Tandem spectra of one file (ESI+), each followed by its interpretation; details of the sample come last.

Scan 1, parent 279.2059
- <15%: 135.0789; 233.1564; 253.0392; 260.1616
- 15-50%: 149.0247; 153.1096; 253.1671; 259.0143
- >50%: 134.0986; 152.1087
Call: Ion formula probably C16H27N2O2+. A better scan would help confirm this. Much of the strong signal is not assigned to this ion. Observed at 330 s.

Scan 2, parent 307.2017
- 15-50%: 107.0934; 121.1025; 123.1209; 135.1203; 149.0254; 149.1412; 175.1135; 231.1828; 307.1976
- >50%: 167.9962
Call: Ion formula probably C20H28NaO+. Another ion of the same compound would help confirm this. Much of the strong signal is not assigned to this ion. Observed at 432 s.

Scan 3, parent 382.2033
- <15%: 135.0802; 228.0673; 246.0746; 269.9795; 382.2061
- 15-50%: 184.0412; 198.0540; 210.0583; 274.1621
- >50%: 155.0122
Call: Tentative formulas, best first: C20H32NO4S+ 0.27. Observed at 416 s.

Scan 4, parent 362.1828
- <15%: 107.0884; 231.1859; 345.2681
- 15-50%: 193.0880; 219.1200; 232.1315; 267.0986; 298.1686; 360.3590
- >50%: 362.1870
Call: Losses from the precursor: CH2O2 + H2O to 298.1686. Observed at 437 s.

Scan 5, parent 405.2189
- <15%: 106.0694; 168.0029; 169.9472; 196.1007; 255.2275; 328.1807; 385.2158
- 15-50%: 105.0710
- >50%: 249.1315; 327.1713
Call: Losses from the precursor: C6H6 to 327.1713. Observed at 430 s.

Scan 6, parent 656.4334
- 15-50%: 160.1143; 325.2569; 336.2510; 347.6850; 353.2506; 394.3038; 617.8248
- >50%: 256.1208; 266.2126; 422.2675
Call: Unknown. Observed at 374 s.

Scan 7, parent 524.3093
- <15%: 124.1162; 157.0559; 183.1393; 195.1049; 211.1392 [C6H19N4O4+]; 212.1376 [C10H18N3O2+]; 397.1141
- 15-50%: 315.1708
- >50%: 217.1160; 314.1688
Call: Ion formula probably C25H42N5O7+. The call may need more than this one scan. Observed at 152 s.

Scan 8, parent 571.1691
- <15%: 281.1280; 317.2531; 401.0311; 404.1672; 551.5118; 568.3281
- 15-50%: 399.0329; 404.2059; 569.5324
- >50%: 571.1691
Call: Not annotated. Observed at 464 s.

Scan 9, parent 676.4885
- <15%: 535.3845
- 15-50%: 109.1045; 123.1132; 149.1313 [C11H17+]; 268.2584; 312.2940; 523.4741 [C33H63O4+]; 537.4853
- >50%: 299.2575 [C18H35O3+]; 535.4810 [C31H68O4P+]
Call: Likely the lipid PA 33:2 (C36H67O8P, [M+NH4]+). Observed at 425 s.

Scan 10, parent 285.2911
- <15%: 119.0566; 123.1249; 183.1805; 205.1184; 212.1499; 240.3007; 242.2271; 242.7366
- 15-50%: 241.2384
- >50%: 240.2309 [C15H30NO+]
Call: Tentatively N-[3-(Dimethylamino)propyl]dodecanamide, CCCCCCCCCCCC(=O)NCCCN(C)C or a related isomer (C17H36N2O, [M+H]+). A better scan would help confirm this. Observed at 298 s.
Possible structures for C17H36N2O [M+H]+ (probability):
N-[3-(Dimethylamino)propyl]dodecanamide, CCCCCCCCCCCC(=O)NCCCN(C)C 0.54
none of these 0.46

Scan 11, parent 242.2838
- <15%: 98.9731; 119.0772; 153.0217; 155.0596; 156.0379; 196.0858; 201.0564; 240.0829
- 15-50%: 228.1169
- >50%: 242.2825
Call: Ion formula probably C16H36N+. Observed at 355 s.

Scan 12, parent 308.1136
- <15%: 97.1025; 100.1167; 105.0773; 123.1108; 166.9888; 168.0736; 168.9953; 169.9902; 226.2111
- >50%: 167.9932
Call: Reads as metal adduct ion. Observed at 442 s.

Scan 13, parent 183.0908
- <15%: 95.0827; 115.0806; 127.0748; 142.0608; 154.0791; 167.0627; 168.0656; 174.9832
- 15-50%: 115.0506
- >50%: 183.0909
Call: Composition C12H11N2+; not identified further. Observed at 172 s.

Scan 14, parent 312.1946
- <15%: 119.0495 [C8H7O+]; 157.0651 [C11H9O+]; 170.0713; 195.0835; 198.0631; 216.1039
- 15-50%: 167.0863 [C13H11+]; 185.0932; 214.0934
- >50%: 213.0905 [C14H13O2+]
Call: Ion formula probably C20H26NO2+. Observed at 226 s.

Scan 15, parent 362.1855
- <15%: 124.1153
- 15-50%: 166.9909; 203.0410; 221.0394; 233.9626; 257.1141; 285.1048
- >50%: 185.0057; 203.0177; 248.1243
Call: No confident match or formula. Observed at 277 s.

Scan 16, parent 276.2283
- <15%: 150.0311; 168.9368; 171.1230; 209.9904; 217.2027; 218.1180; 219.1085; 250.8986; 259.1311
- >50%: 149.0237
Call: Composition C16H31NNaO+; not identified further. Another ion of the same compound would help confirm this. Observed at 391 s.

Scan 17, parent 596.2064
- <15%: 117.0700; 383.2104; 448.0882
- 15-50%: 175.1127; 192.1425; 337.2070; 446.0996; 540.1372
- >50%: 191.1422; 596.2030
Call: Fragments with one fitting formula: 117.0700 C9H9+. Observed at 478 s.

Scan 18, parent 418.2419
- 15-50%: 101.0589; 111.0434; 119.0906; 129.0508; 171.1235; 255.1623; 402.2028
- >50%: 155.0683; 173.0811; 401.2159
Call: Losses from the precursor: NH3 to 401.2159. Observed at 328 s.

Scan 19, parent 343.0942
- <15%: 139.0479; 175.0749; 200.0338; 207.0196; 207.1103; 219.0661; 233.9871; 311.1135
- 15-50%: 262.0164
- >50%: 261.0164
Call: Tentative formulas, best first: C14H19N2O6S+ 0.16. Observed at 345 s.

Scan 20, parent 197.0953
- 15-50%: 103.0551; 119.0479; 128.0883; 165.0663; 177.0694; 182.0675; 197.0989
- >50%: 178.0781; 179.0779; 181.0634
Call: C14H13O+; most likely C14H12O as [M+H]+. No structure assigned. Observed at 394 s.

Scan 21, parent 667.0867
- <15%: 283.2769; 346.1902; 435.9382; 538.9830; 540.0231; 602.0249; 620.4187; 623.0162; 624.0338
- >50%: 622.0291 [C23H18BrN7NaO8+]
Call: Ion formula probably C25H25BrN8NaO8+. Observed at 305 s.

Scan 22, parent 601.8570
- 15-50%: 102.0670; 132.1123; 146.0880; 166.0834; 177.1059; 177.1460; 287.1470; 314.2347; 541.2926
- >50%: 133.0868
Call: Fragments with one fitting formula: 132.1123 C5H14N3O+. Observed at 230 s.

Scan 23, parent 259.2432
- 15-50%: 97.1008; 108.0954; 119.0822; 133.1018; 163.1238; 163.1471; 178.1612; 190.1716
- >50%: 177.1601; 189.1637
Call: Ion formula probably C19H31+. May be an in-source fragment. Much of the strong signal is not assigned to this ion. Observed at 450 s.

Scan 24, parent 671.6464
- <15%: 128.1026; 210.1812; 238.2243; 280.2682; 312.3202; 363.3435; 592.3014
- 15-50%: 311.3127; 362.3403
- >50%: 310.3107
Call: Tentative formulas, best first: C44H83N2O2+ 0.25. Observed at 487 s.

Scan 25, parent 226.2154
- <15%: 102.0908 [C5H12NO+]; 116.1109; 144.1637; 184.0628; 193.1046; 197.0369; 211.1118
- 15-50%: 145.1408
- >50%: 144.1381 [C8H18NO+]
Call: C14H28NO+; most likely C14H27NO as [M+H]+. No structure assigned. A better scan would help confirm this. Observed at 346 s.
Possible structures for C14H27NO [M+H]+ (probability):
N-(cyclopentylmethyl)octanamide, CCCCCCCC(=O)NCC1CCCC1 0.10
N-cyclohexyloctanamide, CCCCCCCC(=O)NC1CCCCC1 0.05
none of these 0.85

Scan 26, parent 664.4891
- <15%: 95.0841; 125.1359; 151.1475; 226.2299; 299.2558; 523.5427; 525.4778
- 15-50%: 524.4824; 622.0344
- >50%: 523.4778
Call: Composition C35H71NO8P+; not identified further. Observed at 419 s.

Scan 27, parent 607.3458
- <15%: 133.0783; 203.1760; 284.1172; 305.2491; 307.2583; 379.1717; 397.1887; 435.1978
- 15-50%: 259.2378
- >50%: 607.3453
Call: Unassigned. Observed at 452 s.

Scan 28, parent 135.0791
- <15%: 107.0834; 108.0526; 115.0771; 119.0463
- 15-50%: 95.0484 [C6H7O+]; 120.0641; 135.0793 [precursor]
- >50%: 107.0483 [C7H7O+]
Call: Ion formula probably C9H11O+. A better scan would help confirm this. Observed at 349 s.
Possible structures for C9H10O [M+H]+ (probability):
anol, CC=Cc1ccc(O)cc1 0.27
2-allylphenol, C=CCc1ccccc1O 0.03
none of these 0.70

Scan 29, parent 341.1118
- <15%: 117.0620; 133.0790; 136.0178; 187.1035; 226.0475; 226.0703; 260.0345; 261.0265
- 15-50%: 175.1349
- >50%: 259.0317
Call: Composition C19H21N2S2+; not identified further. A better scan would help confirm this. Much of the strong signal is not assigned to this ion. Observed at 449 s.

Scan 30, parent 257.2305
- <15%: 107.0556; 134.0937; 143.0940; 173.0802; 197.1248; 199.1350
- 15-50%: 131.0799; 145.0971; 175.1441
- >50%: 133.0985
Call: Unknown. Observed at 422 s.

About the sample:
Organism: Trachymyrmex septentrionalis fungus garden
Instrument: maXis
This injection: extract: DCM:MeOH 2:1; material: fungus garden; method: C18 UHPLC, maXis Q-TOF ESI
Study: 20180213 NSF FGA metadata MassIVE
Tags: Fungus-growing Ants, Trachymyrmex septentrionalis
